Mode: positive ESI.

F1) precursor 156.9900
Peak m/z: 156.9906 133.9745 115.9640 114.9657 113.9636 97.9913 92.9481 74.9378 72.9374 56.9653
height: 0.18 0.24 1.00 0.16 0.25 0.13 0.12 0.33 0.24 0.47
Reads as inorganic or metal-containing ion. Observed at 5.6 min.

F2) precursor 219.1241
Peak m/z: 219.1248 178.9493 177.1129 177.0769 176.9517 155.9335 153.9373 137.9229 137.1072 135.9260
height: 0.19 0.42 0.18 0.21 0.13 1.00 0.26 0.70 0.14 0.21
Best ion formula, uncertain: C11H15N4O+. The call may need more than this one scan. Some main peaks are unassigned, so the spectrum may be mixed. Observed at 9.5 min.

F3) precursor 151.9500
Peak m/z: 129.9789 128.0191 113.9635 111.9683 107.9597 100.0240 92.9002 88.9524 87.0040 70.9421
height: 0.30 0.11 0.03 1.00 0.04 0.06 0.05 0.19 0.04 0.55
Reads as inorganic or metal-containing ion. Observed at 2.5 min.

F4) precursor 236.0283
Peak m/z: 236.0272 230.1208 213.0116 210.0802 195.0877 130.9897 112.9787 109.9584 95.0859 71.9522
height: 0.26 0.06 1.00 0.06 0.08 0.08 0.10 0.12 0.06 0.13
Unknown. Observed at 7.6 min.

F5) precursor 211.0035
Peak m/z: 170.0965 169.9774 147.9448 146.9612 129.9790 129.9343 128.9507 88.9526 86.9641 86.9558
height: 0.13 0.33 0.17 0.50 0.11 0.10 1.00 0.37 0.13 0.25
Reads as inorganic or metal-containing ion. Observed at 5.2 min.

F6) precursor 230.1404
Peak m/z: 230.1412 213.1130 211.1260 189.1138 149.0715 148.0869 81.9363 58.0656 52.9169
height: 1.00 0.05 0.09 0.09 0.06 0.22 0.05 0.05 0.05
Best ion formula, uncertain: C12H16N5+. Observed at 8.0 min.
Assigned peaks: 58.0656 = C3H8N+ | 148.0869 = C8H10N3+ | 189.1138 = C10H13N4+ | 213.1130 = C12H13N4+ | 230.1412 = precursor

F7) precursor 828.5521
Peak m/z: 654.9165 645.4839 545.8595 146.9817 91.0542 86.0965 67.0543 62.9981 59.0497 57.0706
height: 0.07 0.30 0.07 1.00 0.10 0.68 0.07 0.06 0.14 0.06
Probably PC 38:6, C46H80NO8P, as [M+Na]+. Observed at 8.9 min.
Assigned peaks: 57.0706 = C4H9+ | 59.0497 = C3H7O+ | 67.0543 = C5H7+ | 86.0965 = C5H12N+ | 91.0542 = C7H7+ | 146.9817 = C2H5NaO4P+

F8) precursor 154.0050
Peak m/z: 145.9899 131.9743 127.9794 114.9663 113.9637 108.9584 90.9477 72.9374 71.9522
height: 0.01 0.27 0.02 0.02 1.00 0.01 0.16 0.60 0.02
Reads as inorganic or metal-containing ion. Observed at 3.9 min.

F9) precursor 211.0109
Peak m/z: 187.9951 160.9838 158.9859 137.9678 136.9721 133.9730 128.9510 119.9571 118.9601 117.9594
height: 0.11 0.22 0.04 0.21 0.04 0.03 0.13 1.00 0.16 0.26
Reads as inorganic or metal-containing ion. Observed at 10.1 min.

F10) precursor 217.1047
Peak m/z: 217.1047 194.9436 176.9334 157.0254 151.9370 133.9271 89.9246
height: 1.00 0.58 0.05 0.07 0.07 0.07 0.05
Reads as inorganic or metal-containing ion. Observed at 0.6 min.

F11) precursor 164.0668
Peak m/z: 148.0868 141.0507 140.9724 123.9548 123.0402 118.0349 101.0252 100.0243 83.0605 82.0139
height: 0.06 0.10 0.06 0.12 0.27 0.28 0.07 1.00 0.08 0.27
Probably not a sample metabolite as such: magnesium adduct ion, MgC6H10N3O+. Observed at 6.3 min.

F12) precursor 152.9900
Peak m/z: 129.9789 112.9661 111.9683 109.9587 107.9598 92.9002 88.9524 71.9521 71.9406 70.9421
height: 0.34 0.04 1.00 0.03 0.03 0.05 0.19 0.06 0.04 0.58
Reads as inorganic or metal-containing ion. Observed at 1.8 min.

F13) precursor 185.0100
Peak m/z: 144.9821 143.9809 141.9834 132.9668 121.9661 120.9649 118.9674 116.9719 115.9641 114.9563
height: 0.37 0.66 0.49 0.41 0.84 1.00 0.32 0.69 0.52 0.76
Reads as inorganic or metal-containing ion. Observed at 9.6 min.

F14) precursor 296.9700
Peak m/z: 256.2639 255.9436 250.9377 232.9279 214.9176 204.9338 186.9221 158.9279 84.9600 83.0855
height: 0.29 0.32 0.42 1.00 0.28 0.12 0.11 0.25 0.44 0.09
Reads as inorganic or metal-containing ion. Observed at 7.5 min.

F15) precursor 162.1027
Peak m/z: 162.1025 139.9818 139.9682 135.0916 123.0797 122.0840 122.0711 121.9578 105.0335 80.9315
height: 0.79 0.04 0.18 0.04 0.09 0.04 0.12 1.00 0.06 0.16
Best ion formula, uncertain: C9H12N3+. The call may need more than this one scan. Some main peaks are unassigned, so the spectrum may be mixed. Observed at 7.0 min.

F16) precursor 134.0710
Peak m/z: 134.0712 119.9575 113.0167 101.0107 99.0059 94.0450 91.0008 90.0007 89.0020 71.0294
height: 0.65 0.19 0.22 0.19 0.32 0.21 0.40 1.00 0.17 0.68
Best ion formula, uncertain: C7H8N3+. The call may need more than this one scan. Some main peaks are unassigned, so the spectrum may be mixed. Observed at 6.0 min.

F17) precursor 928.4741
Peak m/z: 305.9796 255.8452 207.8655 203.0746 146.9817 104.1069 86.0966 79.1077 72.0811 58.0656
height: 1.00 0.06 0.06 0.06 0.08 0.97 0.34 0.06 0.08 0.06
Unknown. Observed at 9.0 min.

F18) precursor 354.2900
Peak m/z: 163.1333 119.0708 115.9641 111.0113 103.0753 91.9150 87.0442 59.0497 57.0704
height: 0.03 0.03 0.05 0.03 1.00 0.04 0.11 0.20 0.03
No annotation. Observed at 10.3 min.

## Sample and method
Acquired on: Q Exactive
Sample: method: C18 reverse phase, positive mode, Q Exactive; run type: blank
Data set: ONR Primary - plasma
Accession: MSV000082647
